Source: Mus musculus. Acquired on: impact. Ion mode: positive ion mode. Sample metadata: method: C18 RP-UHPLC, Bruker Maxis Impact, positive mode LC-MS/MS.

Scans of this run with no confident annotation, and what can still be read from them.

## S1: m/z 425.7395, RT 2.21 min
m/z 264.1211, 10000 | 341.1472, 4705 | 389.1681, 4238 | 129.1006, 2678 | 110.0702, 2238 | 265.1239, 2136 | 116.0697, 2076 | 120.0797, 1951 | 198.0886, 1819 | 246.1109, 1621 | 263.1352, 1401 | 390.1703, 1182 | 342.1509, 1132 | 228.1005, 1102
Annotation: Fragments with one fitting formula: 116.0697 C5H10NO2+.

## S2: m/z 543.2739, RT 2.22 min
m/z 373.1690, 10000 | 226.1176, 5820 | 258.1066, 3979 | 259.0922, 3088 | 356.1440, 2539 | 198.1211, 2467 | 276.1177, 2423 | 374.1733, 2338 | 216.1214, 1547 | 313.1521, 1521 | 115.0866, 1158 "C5H11N2O+" | 143.1171, 1138 "C7H15N2O+" | 86.0961, 1026 "C5H12N+" | 187.0709, 930 "C7H11N2O4+"
Annotation: Tentative composition C23H39N6O9+.

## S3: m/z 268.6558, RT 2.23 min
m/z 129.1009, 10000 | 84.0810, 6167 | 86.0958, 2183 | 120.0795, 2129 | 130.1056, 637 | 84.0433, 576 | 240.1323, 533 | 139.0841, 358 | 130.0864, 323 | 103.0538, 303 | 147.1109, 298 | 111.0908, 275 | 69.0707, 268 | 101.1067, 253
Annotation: No confident match or formula.

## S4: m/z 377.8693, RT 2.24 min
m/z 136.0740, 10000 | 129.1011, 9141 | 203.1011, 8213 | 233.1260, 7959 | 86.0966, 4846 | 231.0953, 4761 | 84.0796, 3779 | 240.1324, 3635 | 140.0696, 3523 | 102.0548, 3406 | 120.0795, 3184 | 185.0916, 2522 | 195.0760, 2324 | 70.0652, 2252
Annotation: Fragments with one fitting formula: 102.0548 C4H8NO2+, 86.0966 C5H12N+, 84.0796 C5H10N+, 70.0652 C4H8N+. Often a marker: 86.0966 (leucine or isoleucine immonium), 84.0796 (lysine or pipecolate immonium), 70.0652 (proline immonium); isomers are possible.

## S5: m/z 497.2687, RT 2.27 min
m/z 230.1115, 10000 | 155.0802, 4714 | 127.0853, 2771 | 213.0846, 1440 | 231.1148, 1215 | 133.0599, 624 | 70.0652, 569 "C4H8N+" | 156.0827, 442 | 250.1534, 407 | 240.1689, 388 | 268.1627, 309 | 129.1013, 257 | 128.0879, 213 | 136.0730, 205
Annotation: [M+H]+ of C22H36N6O7; a weak lead is CCC(C)C(NC(=O)C1CCCN1C(=O)CN)C(=O)N1CCCC1C(=O)NC(CC(N)=O)C(=O)O or something close to it. Likely class: Polypeptides.
Candidates for C22H36N6O7 [M+H]+, with the chance of each: CCC(C)C(NC(=O)C1CCCN1C(=O)CN)C(=O)N1CCCC1C(=O)NC(CC(N)=O)C(=O)O, p=0.30; CC(C)CC(NC(=O)C1CCCN1C(=O)CN)C(=O)N1CCCC1C(=O)NC(CC(N)=O)C(=O)O (in silico), p=0.10; none of these, p=0.60

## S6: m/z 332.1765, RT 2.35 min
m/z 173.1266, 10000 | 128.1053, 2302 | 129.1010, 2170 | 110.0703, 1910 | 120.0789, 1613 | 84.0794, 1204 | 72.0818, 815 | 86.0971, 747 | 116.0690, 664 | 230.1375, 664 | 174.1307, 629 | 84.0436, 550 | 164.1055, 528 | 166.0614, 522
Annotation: Fragments with one fitting formula: 86.0971 C5H12N+, 72.0818 C4H10N+.

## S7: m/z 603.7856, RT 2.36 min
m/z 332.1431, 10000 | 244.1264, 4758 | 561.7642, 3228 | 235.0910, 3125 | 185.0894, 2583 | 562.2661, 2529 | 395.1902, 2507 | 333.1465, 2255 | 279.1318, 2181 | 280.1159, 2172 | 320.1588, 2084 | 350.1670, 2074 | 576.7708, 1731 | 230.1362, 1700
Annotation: Precursor loses HCN to 576.7708.

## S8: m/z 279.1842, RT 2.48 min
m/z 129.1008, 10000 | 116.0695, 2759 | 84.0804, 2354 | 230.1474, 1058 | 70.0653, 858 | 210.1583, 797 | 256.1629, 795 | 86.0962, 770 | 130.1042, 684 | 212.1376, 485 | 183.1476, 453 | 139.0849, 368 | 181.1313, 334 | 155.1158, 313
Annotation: Fragments with one fitting formula: 116.0695 C5H10NO2+, 86.0962 C5H12N+, 84.0804 C5H10N+, 70.0653 C4H8N+. Often a marker: 84.0804 (lysine or pipecolate immonium); isomers are possible.
